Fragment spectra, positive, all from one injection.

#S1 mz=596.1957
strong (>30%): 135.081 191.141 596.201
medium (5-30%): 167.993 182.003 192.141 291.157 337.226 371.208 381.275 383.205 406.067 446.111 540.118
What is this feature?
Formula: undetermined. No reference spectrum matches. It comes off at 8.0 min.

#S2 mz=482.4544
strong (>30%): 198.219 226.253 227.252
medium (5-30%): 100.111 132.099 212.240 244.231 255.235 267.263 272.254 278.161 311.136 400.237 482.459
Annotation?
Tentative composition C30H60NO3+. This scan alone may not settle the call. Some main peaks are unassigned, so the spectrum may be mixed. It comes off at 9.4 min.

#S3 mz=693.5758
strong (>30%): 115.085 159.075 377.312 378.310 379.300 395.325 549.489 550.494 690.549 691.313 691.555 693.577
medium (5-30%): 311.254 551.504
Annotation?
Formula: undetermined. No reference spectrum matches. It comes off at 7.8 min.

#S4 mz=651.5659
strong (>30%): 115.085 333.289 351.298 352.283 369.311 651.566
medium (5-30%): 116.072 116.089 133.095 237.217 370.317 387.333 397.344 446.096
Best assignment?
C39H75N2O5+; most likely C39H74N2O5 as [M+H]+. No structure assigned. (p = 0.75). It comes off at 8.7 min.
Structure candidates for C39H74N2O5 [M+H]+, most likely first: CCCCCCCCC=CCCCCCCCC(=O)OC(CCCCCCCC)CCCCCCC(=O)NC(CCCN)C(=O)O 18%; CCCCCCC=CCCCCCCCC(=O)OC(CCCCCCCCC)CCCCCCCC(=O)NC(CCCN)C(=O)O 8%; something else 74%
Peak formulas, by exact mass: m/z 116.072 C5H10NO2+; m/z 333.289 C21H37N2O+; m/z 351.298 C21H39N2O2+; m/z 352.283 C21H38NO3+; m/z 369.311 C21H41N2O3+; m/z 397.344 C23H45N2O3+; m/z 651.566 C39H75N2O5+ (precursor)

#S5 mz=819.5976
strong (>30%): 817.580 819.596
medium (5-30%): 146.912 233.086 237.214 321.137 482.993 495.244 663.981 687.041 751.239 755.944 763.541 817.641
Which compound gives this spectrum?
Precursor loses C4H8 to 763.541. Formula: undetermined. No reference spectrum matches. It comes off at 10.6 min.

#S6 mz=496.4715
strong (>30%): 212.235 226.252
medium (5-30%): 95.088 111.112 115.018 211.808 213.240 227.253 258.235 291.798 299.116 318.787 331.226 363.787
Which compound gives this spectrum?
Tentative composition C31H62NO3+. Some main peaks are unassigned, so the spectrum may be mixed. It comes off at 9.7 min.

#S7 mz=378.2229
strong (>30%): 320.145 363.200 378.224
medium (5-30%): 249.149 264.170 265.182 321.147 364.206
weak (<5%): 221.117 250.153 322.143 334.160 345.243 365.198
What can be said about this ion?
Ranked ion formulas (unconfirmed): C18H37NO3PS+ (74% of fragment height). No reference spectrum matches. It comes off at 8.7 min.

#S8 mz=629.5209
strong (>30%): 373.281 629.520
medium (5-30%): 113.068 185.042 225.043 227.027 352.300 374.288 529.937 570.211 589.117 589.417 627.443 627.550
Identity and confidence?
Tentative composition C37H70N2NaO4+. This ion alone may not settle the call. It comes off at 10.3 min.

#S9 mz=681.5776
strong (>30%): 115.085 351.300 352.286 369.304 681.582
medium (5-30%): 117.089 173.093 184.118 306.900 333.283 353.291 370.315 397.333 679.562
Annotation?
Tentative composition C40H77N2O6+. It comes off at 11.3 min.

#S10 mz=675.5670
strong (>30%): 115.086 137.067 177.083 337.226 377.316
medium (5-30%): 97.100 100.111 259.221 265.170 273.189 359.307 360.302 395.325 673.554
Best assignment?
Low-mass fragments fit 115.086 C5H11N2O+, 100.111 C6H14N+, 97.100 C7H13+. Formula: undetermined. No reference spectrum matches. It comes off at 9.7 min.

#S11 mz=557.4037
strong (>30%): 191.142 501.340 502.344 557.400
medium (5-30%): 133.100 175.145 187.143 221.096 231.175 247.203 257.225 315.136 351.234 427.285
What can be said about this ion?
Precursor loses C4H8 to 501.340. Formula: undetermined. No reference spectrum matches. It comes off at 9.2 min.

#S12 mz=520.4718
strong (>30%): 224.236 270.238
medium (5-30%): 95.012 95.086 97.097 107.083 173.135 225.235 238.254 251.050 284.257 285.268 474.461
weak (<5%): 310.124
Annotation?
C33H62NO3+; most likely C33H61NO3 as [M+H]+. No structure assigned. (p = 0.80). It comes off at 9.4 min.
Peak formulas, by exact mass: m/z 95.012 C5H3O2+; m/z 95.086 C7H11+; m/z 224.236 C15H30N+; m/z 238.254 C16H32N+; m/z 284.257 C17H34NO2+

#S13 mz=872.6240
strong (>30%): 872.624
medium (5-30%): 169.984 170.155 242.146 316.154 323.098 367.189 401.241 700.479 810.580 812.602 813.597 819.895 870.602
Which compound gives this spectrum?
Precursor loses C2H4O2 to 812.602. Low-mass fragments fit 170.155 C10H20NO+. Formula: undetermined. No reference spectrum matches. It comes off at 9.9 min.

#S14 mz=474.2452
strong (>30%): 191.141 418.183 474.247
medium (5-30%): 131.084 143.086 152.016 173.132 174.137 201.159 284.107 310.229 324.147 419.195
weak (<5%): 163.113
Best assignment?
Precursor loses C4H8 to 418.183. Low-mass fragments fit 143.086 C11H11+. Formula: undetermined. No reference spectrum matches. It comes off at 8.0 min.

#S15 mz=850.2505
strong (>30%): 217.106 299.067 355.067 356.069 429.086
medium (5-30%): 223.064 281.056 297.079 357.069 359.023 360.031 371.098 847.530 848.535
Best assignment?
Likely siloxane background ion. (p = 0.95). It comes off at 9.5 min.

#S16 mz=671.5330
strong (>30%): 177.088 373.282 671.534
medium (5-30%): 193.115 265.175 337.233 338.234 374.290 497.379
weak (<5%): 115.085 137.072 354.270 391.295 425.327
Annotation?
Tentative composition C39H72N2NaO5+. This ion alone may not settle the call. (p = 0.78). It comes off at 9.7 min.
Peak formulas, by exact mass: m/z 265.175 C11H25N2O5+; m/z 337.233 C18H34NaO4+; m/z 373.282 C21H38N2NaO2+; m/z 374.290 C20H40NO5+; m/z 671.534 C39H72N2NaO5+ (precursor)

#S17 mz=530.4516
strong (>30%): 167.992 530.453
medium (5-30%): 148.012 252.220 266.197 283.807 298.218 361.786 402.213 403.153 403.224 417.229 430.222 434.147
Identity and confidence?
Tentative composition C32H61NNaO3+. This ion alone may not settle the call. Some main peaks are unassigned, so the spectrum may be mixed. It comes off at 9.5 min.

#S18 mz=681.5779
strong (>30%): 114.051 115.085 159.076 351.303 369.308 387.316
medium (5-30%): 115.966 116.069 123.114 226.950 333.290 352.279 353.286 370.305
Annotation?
C40H77N2O6+; most likely C40H76N2O6 as [M+H]+. No structure assigned. It comes off at 10.7 min.

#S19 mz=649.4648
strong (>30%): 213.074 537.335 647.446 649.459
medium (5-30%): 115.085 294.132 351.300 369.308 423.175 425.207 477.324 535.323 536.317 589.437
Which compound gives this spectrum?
Formula: undetermined. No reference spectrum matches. It comes off at 9.4 min.

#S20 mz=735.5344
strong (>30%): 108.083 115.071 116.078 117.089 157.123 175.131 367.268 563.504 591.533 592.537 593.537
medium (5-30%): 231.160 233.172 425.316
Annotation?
Tentative composition C41H77NaO7P+. This ion alone may not settle the call. It comes off at 8.6 min.

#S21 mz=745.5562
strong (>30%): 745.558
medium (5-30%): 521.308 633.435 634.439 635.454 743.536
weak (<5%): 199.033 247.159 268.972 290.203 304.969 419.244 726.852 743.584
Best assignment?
Tentative composition C43H78NaO8+. (p = 0.52). It comes off at 11.0 min.
Peak formulas, by exact mass: m/z 521.308 C27H46NaO8+; m/z 633.435 C35H62NaO8+; m/z 745.558 C43H78NaO8+ (precursor)

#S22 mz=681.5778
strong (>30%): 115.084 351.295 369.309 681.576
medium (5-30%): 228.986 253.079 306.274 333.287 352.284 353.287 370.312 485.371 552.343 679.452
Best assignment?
Tentative composition C40H77N2O6+. It comes off at 10.2 min.

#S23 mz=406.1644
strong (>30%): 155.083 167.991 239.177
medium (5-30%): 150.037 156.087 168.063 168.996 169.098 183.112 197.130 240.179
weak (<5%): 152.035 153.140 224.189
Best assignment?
Ranked ion formulas (unconfirmed): C16H28N3O7S+ (89% of fragment height). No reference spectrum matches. It comes off at 7.9 min.

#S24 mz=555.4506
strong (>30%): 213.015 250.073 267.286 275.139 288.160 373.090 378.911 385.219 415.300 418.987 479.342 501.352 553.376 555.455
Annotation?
Tentative composition C31H65NaO4P+. This scan alone may not settle the call. Some main peaks are unassigned, so the spectrum may be mixed. It comes off at 10.5 min.

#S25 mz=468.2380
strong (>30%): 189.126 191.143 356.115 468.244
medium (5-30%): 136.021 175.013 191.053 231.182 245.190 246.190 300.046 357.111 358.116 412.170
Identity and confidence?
Tentative composition C27H34NO6+. (p = 0.81). It comes off at 9.0 min.
Peak formulas, by exact mass: m/z 175.013 C5H5NO6+•; m/z 191.143 C13H19O+; m/z 245.190 C17H25O+; m/z 356.115 C19H18NO6+; m/z 468.244 C27H34NO6+ (precursor)

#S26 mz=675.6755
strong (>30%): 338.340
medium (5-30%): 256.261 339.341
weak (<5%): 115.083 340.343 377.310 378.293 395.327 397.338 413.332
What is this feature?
Tentative composition C44H87N2O2+. This scan alone may not settle the call. (p = 0.90). It comes off at 8.3 min.
Peak formulas, by exact mass: m/z 338.340 C22H44NO+

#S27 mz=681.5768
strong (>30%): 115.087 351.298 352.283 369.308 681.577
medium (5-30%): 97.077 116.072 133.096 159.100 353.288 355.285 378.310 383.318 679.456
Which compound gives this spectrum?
Tentative composition C40H77N2O6+. Class: Carboxylic acids and derivatives. (p = 0.79). It comes off at 8.6 min.
Peak formulas, by exact mass: m/z 97.077 C5H9N2+; m/z 115.087 C5H11N2O+; m/z 116.072 C5H10NO2+; m/z 352.283 C21H38NO3+; m/z 355.285 C21H39O4+; m/z 383.318 C23H43O4+; m/z 681.577 C40H77N2O6+ (precursor)

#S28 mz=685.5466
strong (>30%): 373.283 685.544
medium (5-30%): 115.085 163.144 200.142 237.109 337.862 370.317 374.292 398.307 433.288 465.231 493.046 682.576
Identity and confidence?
The ion is C40H74N2NaO5+. This ion alone may not settle the call. It comes off at 10.1 min.

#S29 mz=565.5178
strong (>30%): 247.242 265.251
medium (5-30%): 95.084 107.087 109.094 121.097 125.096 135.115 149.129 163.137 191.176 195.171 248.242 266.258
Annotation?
The ion is C36H69O4+. Some main peaks are unassigned, so the spectrum may be mixed. It comes off at 7.8 min.

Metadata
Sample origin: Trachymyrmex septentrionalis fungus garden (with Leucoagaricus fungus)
Mass spectrometer: maXis
Study design: Fungus gardens of the ant Trachymyrmex septentrionalis were collected from colonies at several sites and extracted with dichloromethane-methanol. The study is a survey of fungus garden chemistry by LC-MS/MS, with solvent blanks and standard mixes as controls.
Run details: material: fungus garden; extract: dichloromethane-methanol 2:1; method: UPLC C18 reversed phase, maXis Q-TOF, ESI positive; setting: North Carolina (colony collection site); health: healthy; latitude and longitude as deposited: 34.39 N, 79.00 W
Dataset: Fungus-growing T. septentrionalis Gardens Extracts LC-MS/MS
Tags: Trachymyrmex septentrionalis
Accession: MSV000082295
